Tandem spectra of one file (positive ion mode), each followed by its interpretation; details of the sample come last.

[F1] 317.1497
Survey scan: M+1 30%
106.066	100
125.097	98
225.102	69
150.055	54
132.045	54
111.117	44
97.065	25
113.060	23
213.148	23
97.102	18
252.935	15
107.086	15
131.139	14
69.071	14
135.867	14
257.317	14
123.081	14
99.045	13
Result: Formula: undetermined. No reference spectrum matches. tR 42.1 min. Energy setting: 30.

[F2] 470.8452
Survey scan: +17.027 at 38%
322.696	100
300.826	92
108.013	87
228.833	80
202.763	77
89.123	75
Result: Likely inorganic or metal-containing ion. (p = 0.65). tR 42.2 min. Energy setting: 30.

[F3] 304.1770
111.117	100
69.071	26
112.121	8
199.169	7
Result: Tentatively N=C(N)NCCCC1NC(=O)C(Cc2ccccc2)NC1=O or a related isomer (C15H21N5O2, [M+H]+). The call may need more than this one scan. (p = 0.52) The spectrum may be mixed. tR 42.3 min. Energy setting: 30.
Candidates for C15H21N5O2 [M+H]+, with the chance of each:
- N=C(N)NCCCC1NC(=O)C(Cc2ccccc2)NC1=O (52%)
- other (48%)
Peak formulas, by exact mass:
- 69.071: C5H9+
- 111.117: C8H15+

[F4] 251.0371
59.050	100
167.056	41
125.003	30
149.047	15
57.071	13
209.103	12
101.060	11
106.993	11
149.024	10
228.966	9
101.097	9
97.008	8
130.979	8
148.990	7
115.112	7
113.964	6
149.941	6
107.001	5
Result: Formula: undetermined. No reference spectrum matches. The spectrum may be mixed. tR 42.4 min. Energy setting: 30.

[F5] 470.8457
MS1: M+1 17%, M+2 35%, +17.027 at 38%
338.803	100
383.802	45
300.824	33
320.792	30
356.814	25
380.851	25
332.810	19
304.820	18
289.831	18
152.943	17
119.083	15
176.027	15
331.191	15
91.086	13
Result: Likely inorganic or metal-containing ion. (p = 0.80). tR 42.6 min. Energy setting: 30.

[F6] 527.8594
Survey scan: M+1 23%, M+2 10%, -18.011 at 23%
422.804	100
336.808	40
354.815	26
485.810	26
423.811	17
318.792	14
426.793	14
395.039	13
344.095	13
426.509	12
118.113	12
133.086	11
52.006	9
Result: Likely inorganic or metal-containing ion. (p = 0.80). tR 42.6 min. Energy setting: 30.

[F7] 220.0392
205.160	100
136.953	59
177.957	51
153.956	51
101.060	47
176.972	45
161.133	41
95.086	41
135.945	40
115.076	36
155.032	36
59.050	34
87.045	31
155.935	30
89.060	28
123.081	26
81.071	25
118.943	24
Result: Reads as iron adduct ion (FeC7H16O4+). (p = 0.72). tR 42.7 min. Energy setting: 30.

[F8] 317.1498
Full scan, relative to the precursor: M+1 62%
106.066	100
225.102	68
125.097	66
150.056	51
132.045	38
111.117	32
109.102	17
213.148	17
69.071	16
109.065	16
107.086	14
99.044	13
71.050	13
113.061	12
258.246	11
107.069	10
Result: Formula: undetermined. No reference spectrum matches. tR 42.8 min. Energy setting: 30.

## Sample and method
Source given for the study: Reticulitermes speratus
Instrument: Q Exactive
This injection: isolate: QF_MT552; tissue: Queen food; organism: Reticulitermes speratus
